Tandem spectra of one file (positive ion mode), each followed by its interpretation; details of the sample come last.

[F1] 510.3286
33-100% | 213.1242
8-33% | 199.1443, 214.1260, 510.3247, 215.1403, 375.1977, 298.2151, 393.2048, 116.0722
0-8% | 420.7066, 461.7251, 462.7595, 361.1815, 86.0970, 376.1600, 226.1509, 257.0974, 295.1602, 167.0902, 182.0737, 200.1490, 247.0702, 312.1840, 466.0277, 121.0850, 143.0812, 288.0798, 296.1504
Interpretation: Low-mass fragments fit 143.0812 C6H11N2O2+, 86.0970 C5H12N+. No formula scored well. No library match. RT 2.5 min.

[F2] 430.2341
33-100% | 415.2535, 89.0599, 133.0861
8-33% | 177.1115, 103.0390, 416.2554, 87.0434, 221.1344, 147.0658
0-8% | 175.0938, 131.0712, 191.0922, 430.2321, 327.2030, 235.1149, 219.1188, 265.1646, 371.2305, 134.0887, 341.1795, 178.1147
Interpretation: Low-mass fragments fit 133.0861 C6H13O3+, 103.0390 C4H7O3+, 89.0599 C4H9O2+, 87.0434 C4H7O2+. Commonly read as 133.0861 (polyethylene glycol unit), 89.0599 (polyethylene glycol unit), though other structures fit. No formula scored well. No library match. RT 2.6 min.

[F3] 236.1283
33-100% | 166.0858 [C9H12NO2+ loss of C4H6O], 120.0816 [C8H10N+ loss of C5H8O3]
8-33% | 121.0860, 236.1262 [C13H18NO3+ (precursor)], 149.0595 [C9H9O2+ loss of C4H9NO], 190.1232 [C12H16NO+ loss of CH2O2]
0-8% | 227.1525, 167.0928, 99.0807 [C6H11O+ loss of C7H7NO2], 131.0465, 109.0651 [C7H9O+ loss of C6H9NO2], 207.0342, 190.1042, 150.0593, 201.1451, 193.0391, 179.1068, 186.0647, 142.9965
Interpretation: Best ion formula, uncertain: C13H18NO3+. This scan alone may not settle the call. RT 3.4 min.
Chance of each structure for C13H17NO3 [M+H]+: 2-(2-methylpropanoylamino)-3-phenylpropanoic acid, CC(C)C(=O)NC(Cc1ccccc1)C(=O)O: 0.21; Phe-C4:0, CCCC(=O)NC(Cc1ccccc1)C(=O)O: 0.12; something else: 0.67

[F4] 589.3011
33-100% | 343.1647 [C19H23N2O4+], 589.3006 [C33H41N4O6+ (precursor)]
8-33% | 344.1701
0-8% | 211.1239 [C14H15N2+], 115.0753 [C6H11O2+], 133.0870, 225.1374, 464.2162 [C26H30N3O5+ loss of C7H11NO], 89.0592, 345.1750
Interpretation: [M+H]+ of C33H40N4O6; best candidate, uncertain: C=CC1=C(C)C(CC2=NC(=Cc3[nH]c(CC4NC(=O)C(C)=C4CC)c(C)c3CCC(=O)O)C(CCC(=O)O)=C2C)NC1=O. Class: Tetrapyrroles and derivatives. RT 3.7 min.
Chance of each structure for C33H40N4O6 [M+H]+: C=CC1=C(C)C(CC2=NC(=Cc3[nH]c(CC4NC(=O)C(C)=C4CC)c(C)c3CCC(=O)O)C(CCC(=O)O)=C2C)NC1=O: 0.50; C=CC1=C(C)C(=O)NC1CC1=NC(=Cc2[nH]c(CC3NC(=O)C(CC)=C3C)c(C)c2CCC(=O)O)C(CCC(=O)O)=C1C: 0.03; something else: 0.47

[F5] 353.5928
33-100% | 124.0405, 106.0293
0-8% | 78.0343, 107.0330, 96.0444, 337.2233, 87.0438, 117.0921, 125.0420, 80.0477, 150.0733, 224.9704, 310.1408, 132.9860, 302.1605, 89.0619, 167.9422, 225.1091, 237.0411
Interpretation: Low-mass fragments fit 96.0444 C5H6NO+, 87.0438 C4H7O2+, 78.0343 C5H4N+. No formula scored well. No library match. RT 3.8 min.

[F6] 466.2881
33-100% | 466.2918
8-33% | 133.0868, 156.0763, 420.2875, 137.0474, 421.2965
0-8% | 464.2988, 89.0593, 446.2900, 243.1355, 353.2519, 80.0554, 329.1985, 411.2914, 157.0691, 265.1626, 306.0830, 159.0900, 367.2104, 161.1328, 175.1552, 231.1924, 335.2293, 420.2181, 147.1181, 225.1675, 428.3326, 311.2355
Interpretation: Low-mass fragments fit 161.1328 C12H17+, 156.0763 C6H10N3O2+, 89.0593 C4H9O2+. Commonly read as 89.0593 (polyethylene glycol unit), though other structures fit. No formula scored well. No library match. RT 3.9 min.

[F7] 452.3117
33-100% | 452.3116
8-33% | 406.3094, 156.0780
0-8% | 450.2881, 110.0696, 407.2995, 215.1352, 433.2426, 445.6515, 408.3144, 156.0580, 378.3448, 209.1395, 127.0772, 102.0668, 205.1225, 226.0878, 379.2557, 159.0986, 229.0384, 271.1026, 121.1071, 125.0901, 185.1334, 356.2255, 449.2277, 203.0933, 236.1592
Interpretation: Best ion formula, uncertain: C24H42N3O5+. RT 4.1 min.

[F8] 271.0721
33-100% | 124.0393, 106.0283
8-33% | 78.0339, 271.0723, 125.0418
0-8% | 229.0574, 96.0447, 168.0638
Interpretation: Low-mass fragments fit 124.0393 C6H6NO2+, 78.0339 C5H4N+. Ranked ion formulas (unconfirmed): C14H11N2O4+, score 0.15. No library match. RT 4.2 min.

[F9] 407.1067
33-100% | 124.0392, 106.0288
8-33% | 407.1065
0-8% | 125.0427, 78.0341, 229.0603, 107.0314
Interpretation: Low-mass fragments fit 124.0392 C6H6NO2+, 78.0341 C5H4N+. No formula scored well. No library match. RT 4.2 min.

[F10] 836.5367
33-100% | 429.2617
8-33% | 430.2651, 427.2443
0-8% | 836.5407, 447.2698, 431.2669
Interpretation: Composition C48H76NaO10+; not identified further. The selected precursor is its M+1 isotope peak. RT 4.4 min.

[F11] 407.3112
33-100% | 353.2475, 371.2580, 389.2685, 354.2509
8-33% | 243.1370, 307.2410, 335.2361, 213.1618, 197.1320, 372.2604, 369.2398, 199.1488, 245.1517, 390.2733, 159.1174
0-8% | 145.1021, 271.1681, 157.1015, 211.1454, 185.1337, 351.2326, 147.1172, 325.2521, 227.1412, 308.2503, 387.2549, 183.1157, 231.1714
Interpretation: Low-mass fragments fit 159.1174 C12H15+, 157.1015 C12H13+, 147.1172 C11H15+. No formula scored well. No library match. RT 4.4 min.

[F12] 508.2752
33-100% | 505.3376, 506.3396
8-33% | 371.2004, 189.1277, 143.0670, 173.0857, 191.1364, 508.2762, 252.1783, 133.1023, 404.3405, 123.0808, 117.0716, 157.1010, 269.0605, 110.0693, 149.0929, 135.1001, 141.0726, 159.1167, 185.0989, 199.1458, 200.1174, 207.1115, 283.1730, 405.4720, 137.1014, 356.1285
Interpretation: Low-mass fragments fit 159.1167 C12H15+, 157.1010 C12H13+, 123.0808 C8H11O+. No formula scored well. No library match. RT 4.4 min.

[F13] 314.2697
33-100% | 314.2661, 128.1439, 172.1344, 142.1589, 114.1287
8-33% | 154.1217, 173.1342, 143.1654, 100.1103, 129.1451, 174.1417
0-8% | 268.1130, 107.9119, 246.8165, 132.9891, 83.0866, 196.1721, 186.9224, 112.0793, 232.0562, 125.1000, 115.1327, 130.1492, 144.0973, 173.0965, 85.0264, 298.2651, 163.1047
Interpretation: Low-mass fragments fit 142.1589 C9H20N+, 128.1439 C8H18N+. No formula scored well. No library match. RT 4.4 min.

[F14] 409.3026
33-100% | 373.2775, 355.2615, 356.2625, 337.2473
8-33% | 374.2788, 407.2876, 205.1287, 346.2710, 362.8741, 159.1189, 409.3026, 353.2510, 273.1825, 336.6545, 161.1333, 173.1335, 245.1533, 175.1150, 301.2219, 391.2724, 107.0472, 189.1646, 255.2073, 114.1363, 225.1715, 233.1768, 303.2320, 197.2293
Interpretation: No formula scored well. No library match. RT 4.5 min.

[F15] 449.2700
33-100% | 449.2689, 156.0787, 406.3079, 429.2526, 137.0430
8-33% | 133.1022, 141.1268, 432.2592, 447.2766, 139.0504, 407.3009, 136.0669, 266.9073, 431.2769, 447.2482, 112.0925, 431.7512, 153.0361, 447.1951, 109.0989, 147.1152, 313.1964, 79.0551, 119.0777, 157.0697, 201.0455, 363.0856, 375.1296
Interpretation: Low-mass fragments fit 139.0504 C6H7N2O2+. No formula scored well. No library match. RT 4.6 min.

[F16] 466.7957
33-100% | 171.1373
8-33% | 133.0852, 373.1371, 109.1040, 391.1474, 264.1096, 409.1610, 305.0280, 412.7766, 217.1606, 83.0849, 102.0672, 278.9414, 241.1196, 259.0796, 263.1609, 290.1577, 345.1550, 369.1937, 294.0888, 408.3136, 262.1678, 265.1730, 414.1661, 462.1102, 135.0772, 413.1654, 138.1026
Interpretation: Low-mass fragments fit 138.1026 C7H12N3+, 83.0849 C6H11+. No formula scored well. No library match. RT 5.1 min.

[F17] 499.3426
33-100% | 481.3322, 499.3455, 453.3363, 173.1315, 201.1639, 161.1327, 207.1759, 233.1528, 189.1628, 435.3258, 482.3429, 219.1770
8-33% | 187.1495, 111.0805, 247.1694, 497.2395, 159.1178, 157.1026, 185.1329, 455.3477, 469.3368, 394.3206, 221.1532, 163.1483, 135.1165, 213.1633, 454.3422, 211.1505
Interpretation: Neutral losses: H2O to 481.3322, CH2O2 to 453.3363, CH2O2 + H2O to 435.3258. Low-mass fragments fit 163.1483 C12H19+, 161.1327 C12H17+, 135.1165 C10H15+, 111.0805 C7H11O+. No formula scored well. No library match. RT 5.2 min.

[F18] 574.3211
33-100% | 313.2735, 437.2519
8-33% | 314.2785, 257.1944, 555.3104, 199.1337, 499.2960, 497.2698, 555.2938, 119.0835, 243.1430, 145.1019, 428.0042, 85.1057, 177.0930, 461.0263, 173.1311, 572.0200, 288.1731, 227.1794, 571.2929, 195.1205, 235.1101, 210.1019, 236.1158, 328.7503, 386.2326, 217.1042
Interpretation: Best ion formula, uncertain: C28H48NO11+. Another ion of the same compound would help confirm this. RT 5.4 min.

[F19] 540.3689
33-100% | 504.3493 [C33H46NO3+ loss of 2 H2O], 166.0871 [C9H12NO2+], 120.0811 [C8H10N+], 522.3578 [C33H48NO4+ loss of H2O]
8-33% | 505.3470, 523.3654 [C33H49NO4+•], 149.1333 [C11H17+], 537.2648, 257.1912 [C18H25O+], 161.1314, 339.2697 [C24H35O+], 173.1357, 198.1337, 538.2767, 117.0670, 322.2606, 418.2229, 186.1365, 199.1417
0-8% | 456.7183, 524.3542, 227.2027, 459.0452, 86.0962 [C5H12N+], 230.2052, 338.0638, 504.0055, 89.0626
Interpretation: Tentatively Phe-DCA, CC(CCC(=O)NC(Cc1ccccc1)C(=O)O)C1CCC2C3CCC4CC(O)CCC4(C)C3CC(O)C12C or a related isomer (C33H49NO5, [M+H]+). Class: Steroids and steroid derivatives. RT 5.5 min.
Chance of each structure for C33H49NO5 [M+H]+: Phenylalanine conjugated chenodeoxycholic acid, CC(CCC(=O)NC(Cc1ccccc1)C(=O)O)C1CCC2C3C(O)CC4CC(O)CCC4(C)C3CCC12C: 0.14; Phe-DCA, CC(CCC(=O)NC(Cc1ccccc1)C(=O)O)C1CCC2C3CCC4CC(O)CCC4(C)C3CC(O)C12C: 0.14; COC(=O)C(NC(=O)CCC(C)C1CCC2C3CCC4CC(O)CCC4(C)C3CC(O)C12C)c1ccccc1: 0.05; something else: 0.67

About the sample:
Organism or sample type: Homo sapiens
Mass spectrometer: maXis impact HD
Sample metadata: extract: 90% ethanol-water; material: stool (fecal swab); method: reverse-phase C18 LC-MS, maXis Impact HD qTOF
Dataset: American Gut Phase 1 - Metabolomics
